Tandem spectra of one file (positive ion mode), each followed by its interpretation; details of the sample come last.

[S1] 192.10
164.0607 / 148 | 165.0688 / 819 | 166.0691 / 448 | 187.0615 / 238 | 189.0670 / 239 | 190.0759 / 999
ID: Reads as inorganic or metal-containing ion. This scan alone may not settle the call. Retention time: 685 s.

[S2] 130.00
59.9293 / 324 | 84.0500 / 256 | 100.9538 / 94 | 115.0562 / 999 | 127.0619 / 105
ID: Reads as inorganic or metal-containing ion. This scan alone may not settle the call. Retention time: 686 s.

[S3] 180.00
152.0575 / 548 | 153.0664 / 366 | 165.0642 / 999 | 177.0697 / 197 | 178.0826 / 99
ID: Reads as inorganic or metal-containing ion. This scan alone may not settle the call. Retention time: 686 s.

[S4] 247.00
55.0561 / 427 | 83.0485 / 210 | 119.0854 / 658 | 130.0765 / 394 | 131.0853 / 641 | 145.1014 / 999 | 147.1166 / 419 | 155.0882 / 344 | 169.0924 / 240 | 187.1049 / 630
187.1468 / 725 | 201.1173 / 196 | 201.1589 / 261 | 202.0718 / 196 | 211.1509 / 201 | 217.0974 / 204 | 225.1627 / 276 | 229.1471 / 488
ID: Unassigned. Retention time: 686 s.

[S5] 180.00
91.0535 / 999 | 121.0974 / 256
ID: Reads as inorganic or metal-containing ion. This scan alone may not settle the call. Retention time: 688 s.

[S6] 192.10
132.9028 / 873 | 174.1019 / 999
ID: Reads as inorganic or metal-containing ion. This scan alone may not settle the call. Retention time: 690 s.

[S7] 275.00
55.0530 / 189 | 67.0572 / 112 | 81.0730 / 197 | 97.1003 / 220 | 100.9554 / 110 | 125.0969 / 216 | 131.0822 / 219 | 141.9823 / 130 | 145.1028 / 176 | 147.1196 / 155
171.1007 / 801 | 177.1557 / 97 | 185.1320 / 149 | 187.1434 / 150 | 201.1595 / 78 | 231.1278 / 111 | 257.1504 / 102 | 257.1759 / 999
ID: Unknown. Retention time: 691 s.

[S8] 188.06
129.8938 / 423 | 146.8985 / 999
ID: Reads as inorganic or metal-containing ion. Retention time: 692 s.

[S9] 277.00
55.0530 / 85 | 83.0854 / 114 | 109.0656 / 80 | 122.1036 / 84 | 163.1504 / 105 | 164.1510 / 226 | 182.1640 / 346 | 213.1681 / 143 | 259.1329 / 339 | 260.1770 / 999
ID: Reads as inorganic or metal-containing ion. This scan alone may not settle the call. Retention time: 693 s.

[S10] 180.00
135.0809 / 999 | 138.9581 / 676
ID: Reads as inorganic or metal-containing ion. This scan alone may not settle the call. Retention time: 693 s.

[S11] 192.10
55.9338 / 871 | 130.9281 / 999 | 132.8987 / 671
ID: Reads as inorganic or metal-containing ion. This scan alone may not settle the call. Retention time: 695 s.

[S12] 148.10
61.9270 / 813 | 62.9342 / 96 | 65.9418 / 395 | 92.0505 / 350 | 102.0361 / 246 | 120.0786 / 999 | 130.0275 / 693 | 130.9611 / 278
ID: Reads as inorganic or metal-containing ion. This scan alone may not settle the call. Retention time: 698 s.

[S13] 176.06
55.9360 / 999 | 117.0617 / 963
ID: Reads as inorganic or metal-containing ion. This scan alone may not settle the call. Retention time: 700 s.

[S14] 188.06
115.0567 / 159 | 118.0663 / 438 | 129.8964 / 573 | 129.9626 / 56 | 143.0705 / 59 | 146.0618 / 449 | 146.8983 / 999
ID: Reads as inorganic or metal-containing ion. This scan alone may not settle the call. Retention time: 700 s.

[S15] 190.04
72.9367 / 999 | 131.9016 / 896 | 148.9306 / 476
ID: Reads as inorganic or metal-containing ion. This scan alone may not settle the call. Retention time: 700 s.

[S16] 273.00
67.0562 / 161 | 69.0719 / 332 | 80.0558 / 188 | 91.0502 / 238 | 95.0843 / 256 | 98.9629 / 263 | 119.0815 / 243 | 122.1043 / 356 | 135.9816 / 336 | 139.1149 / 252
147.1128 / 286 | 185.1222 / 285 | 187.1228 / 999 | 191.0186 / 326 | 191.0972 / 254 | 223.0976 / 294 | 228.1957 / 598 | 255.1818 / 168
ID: No annotation. Retention time: 702 s.

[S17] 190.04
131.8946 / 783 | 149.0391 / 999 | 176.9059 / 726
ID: Reads as inorganic or metal-containing ion. This scan alone may not settle the call. Retention time: 702 s.

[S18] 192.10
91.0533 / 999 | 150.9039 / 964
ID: Reads as inorganic or metal-containing ion. This scan alone may not settle the call. Retention time: 703 s.

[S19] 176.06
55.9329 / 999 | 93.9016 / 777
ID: Reads as inorganic or metal-containing ion. This scan alone may not settle the call. Retention time: 705 s.

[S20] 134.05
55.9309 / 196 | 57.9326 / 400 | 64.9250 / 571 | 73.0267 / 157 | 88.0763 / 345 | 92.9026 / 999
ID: Reads as inorganic or metal-containing ion. This scan alone may not settle the call. Retention time: 708 s.

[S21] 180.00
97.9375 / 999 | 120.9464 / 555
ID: Reads as inorganic or metal-containing ion. This scan alone may not settle the call. Retention time: 709 s.

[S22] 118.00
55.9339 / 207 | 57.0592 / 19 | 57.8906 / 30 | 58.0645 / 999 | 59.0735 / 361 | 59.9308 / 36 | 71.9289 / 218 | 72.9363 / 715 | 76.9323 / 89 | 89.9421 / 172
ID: Reads as inorganic or metal-containing ion. Retention time: 711 s.

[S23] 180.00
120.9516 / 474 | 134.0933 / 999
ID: Reads as inorganic or metal-containing ion. This scan alone may not settle the call. Retention time: 712 s.

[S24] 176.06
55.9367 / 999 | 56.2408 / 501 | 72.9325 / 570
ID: Reads as inorganic or metal-containing ion. This scan alone may not settle the call. Retention time: 713 s.

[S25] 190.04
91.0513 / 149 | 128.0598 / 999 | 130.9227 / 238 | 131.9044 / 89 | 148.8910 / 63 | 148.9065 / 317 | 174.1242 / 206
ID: Reads as inorganic or metal-containing ion. This scan alone may not settle the call. Retention time: 713 s.

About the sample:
Organism: Mus musculus
Acquired on: ABI Sciex 5600 TripleTOF
Run details: genotype: Ahr knockout (Ahr-/-); treatment: none (chow diet); material: serum; chromatography: Reversed phase; ACQUITY UPLC BEH C18 (100 x 2.1mm,1.7um)
Title: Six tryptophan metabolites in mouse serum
